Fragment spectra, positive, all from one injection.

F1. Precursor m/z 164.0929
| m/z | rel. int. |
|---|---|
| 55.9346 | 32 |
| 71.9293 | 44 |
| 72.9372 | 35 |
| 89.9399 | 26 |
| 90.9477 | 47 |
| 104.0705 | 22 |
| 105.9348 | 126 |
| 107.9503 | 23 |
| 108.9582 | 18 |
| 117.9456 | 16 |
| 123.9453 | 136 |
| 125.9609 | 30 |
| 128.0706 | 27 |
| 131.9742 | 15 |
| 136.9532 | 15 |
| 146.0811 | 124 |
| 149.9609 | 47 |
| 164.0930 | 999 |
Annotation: Fragments with one fitting formula: 146.0811 C6H12NO3+, 104.0705 C4H10NO2+. Retention 4.5 min.

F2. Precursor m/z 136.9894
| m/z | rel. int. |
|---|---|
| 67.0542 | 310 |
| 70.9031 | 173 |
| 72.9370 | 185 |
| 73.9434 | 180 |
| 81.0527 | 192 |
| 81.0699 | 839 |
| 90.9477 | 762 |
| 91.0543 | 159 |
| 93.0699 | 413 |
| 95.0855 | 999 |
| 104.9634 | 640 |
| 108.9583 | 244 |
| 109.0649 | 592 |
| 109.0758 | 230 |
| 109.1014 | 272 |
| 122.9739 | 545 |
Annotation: Neutral losses: C2H4 to 108.9583, CH4O to 104.9634, C2H6O to 90.9477. Retention 4.5 min.

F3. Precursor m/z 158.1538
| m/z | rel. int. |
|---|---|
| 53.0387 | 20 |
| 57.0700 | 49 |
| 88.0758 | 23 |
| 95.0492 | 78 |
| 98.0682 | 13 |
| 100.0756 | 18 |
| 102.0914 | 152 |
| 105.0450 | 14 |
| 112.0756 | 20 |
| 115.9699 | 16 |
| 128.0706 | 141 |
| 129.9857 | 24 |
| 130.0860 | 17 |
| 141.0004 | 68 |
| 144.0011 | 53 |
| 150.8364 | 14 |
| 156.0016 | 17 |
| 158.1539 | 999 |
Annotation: Best ion formula, uncertain: C9H20NO+. Retention 4.5 min.

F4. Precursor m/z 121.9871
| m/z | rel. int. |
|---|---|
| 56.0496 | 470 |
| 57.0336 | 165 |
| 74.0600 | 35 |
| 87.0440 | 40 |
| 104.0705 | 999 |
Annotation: Unassigned. Retention 4.5 min.

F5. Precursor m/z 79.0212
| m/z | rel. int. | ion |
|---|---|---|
| 61.0107 | 186 | C2H5S+ loss of H2O |
| 62.0186 | 40 |  |
| 62.9900 | 18 |  |
| 63.9978 | 533 |  |
| 79.0212 | 999 | precursor |
Annotation: C2H6OS, seen as [M+H]+; assigned to Dimethyl sulfoxide, C[S+](C)[O-]. Estimated probability 0.90. Retention 4.5 min.
Chance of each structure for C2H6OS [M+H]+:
  Dimethyl sulfoxide, C[S+](C)[O-] (90%)
  none of these (10%)

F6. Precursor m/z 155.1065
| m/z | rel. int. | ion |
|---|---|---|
| 67.0543 | 236 | C5H7+ loss of C4H8O2 |
| 81.0698 | 162 | C6H9+ loss of C3H6O2 |
| 90.9477 | 206 |  |
| 95.0855 | 366 | C7H11+ loss of C2H4O2 |
| 98.9842 | 383 |  |
| 104.9634 | 467 |  |
| 108.9586 | 155 |  |
| 109.0649 | 144 | C7H9O+ loss of C2H6O |
| 109.1012 | 999 | C8H13+ loss of CH2O2 |
| 111.0439 | 132 | C6H7O2+ loss of C3H8 |
| 118.9788 | 123 |  |
| 122.9737 | 329 |  |
| 127.0753 | 153 | C7H11O2+ loss of C2H4 |
| 127.1117 | 184 | C8H15O+ loss of CO |
| 136.9894 | 218 |  |
| 137.0709 | 133 |  |
| 137.0960 | 249 | C9H13O+ loss of H2O |
| 155.1066 | 421 | precursor |
Annotation: Likely formula C9H14O2 ([M+H]+, ion C9H15O2+). Estimated probability 0.87. Retention 4.5 min.

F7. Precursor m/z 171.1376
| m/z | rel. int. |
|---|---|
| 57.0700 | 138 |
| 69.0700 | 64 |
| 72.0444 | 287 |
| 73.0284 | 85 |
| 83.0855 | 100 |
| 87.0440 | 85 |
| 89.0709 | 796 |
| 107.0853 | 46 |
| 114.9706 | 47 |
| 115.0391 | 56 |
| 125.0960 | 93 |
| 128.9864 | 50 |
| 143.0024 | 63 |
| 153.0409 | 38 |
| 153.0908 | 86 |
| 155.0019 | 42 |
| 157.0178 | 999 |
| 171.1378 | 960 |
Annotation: Likely formula C10H18O2 ([M+H]+, ion C10H19O2+). Retention 4.5 min.

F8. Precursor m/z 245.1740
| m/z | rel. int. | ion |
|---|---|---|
| 57.0700 | 180 | C4H9+ |
| 87.0440 | 189 | C4H7O2+ |
| 114.0549 | 69 |  |
| 115.0389 | 999 | C5H7O3+ |
| 122.0681 | 47 |  |
| 132.0657 | 33 |  |
| 133.0496 | 98 | C5H9O4+ |
| 139.8365 | 35 |  |
| 197.0918 | 142 |  |
| 200.0917 | 102 |  |
| 215.1022 | 358 |  |
| 227.1035 | 33 |  |
| 227.1430 | 43 |  |
Annotation: Best ion formula, uncertain: C13H25O4+. Estimated probability 0.64. Retention 4.5 min.

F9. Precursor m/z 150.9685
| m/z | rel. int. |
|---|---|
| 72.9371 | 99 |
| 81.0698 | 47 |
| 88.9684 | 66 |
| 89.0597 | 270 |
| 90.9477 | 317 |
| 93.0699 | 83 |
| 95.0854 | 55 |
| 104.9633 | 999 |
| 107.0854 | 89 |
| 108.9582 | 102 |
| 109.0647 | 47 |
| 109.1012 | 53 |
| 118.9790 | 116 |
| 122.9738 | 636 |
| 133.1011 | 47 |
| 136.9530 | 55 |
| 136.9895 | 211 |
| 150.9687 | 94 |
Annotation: Reads as inorganic or metal-containing ion. Estimated probability 0.80. Retention 4.6 min.

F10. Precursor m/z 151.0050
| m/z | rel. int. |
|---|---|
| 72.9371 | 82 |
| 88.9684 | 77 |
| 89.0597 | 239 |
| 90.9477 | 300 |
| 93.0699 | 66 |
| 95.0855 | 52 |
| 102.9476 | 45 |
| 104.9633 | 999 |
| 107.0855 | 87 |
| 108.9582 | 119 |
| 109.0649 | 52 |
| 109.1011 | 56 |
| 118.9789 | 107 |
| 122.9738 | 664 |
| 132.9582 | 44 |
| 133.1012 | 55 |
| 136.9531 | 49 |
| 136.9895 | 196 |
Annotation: Reads as inorganic or metal-containing ion. Estimated probability 0.80. Retention 4.6 min.

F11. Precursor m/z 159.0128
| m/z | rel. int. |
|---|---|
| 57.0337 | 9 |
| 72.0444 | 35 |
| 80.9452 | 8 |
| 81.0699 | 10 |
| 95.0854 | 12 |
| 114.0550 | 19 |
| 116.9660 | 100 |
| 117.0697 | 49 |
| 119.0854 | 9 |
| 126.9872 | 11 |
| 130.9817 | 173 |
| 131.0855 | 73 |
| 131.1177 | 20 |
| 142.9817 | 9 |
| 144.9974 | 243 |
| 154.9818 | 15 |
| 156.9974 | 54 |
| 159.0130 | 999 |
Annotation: Reads as inorganic or metal-containing ion. A better scan would help confirm this. Estimated probability 0.77. Retention 4.6 min.

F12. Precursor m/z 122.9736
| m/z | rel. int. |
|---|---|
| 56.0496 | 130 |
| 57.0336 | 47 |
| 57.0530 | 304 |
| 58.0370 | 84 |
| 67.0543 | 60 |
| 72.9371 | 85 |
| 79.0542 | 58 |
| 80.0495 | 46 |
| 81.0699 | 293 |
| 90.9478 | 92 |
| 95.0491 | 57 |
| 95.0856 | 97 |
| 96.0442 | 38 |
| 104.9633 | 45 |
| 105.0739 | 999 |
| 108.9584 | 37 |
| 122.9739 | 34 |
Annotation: Unassigned. Retention 4.6 min.

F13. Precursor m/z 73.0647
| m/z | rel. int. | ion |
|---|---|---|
| 53.0022 | 35 |  |
| 53.0387 | 50 |  |
| 55.0544 | 999 | C4H7+ loss of H2O |
| 58.0415 | 34 |  |
| 73.0648 | 800 | precursor |
Annotation: Likely formula C4H8O ([M+H]+, ion C4H9O+). Class: Organooxygen compounds. Estimated probability 0.95. Retention 4.6 min.
Chance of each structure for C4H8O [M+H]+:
  Butanone, CCC(C)=O (47%)
  2-methylpropanal, CC(C)C=O (11%)
  none of these (42%)

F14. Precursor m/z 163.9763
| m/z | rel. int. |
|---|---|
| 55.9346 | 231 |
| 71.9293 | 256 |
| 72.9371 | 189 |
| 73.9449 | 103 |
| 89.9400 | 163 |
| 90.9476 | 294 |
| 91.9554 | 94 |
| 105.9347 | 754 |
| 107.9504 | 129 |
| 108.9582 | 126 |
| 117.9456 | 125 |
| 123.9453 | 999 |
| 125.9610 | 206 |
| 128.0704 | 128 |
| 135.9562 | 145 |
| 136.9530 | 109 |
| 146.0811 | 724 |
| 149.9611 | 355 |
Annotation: Reads as inorganic or metal-containing ion. Estimated probability 0.80. Retention 4.6 min.

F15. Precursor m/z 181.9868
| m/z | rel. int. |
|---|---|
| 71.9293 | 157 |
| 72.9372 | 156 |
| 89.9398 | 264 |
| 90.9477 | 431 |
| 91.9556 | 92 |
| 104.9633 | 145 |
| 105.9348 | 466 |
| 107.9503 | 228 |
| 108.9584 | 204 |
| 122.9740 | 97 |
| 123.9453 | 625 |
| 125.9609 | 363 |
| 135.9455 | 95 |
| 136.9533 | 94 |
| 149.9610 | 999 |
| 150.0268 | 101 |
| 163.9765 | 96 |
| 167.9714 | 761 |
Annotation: Reads as inorganic or metal-containing ion. Estimated probability 0.80. Retention 4.6 min.

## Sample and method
Acquired on: Q Exactive HF
Study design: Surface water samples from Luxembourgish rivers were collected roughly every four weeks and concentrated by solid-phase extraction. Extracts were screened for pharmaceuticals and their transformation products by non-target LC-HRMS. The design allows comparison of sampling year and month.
Setting: river, Luxembourg monitoring
Material: river surface water
Method: LC-HRMS Q Exactive HF, positive mode
Extract: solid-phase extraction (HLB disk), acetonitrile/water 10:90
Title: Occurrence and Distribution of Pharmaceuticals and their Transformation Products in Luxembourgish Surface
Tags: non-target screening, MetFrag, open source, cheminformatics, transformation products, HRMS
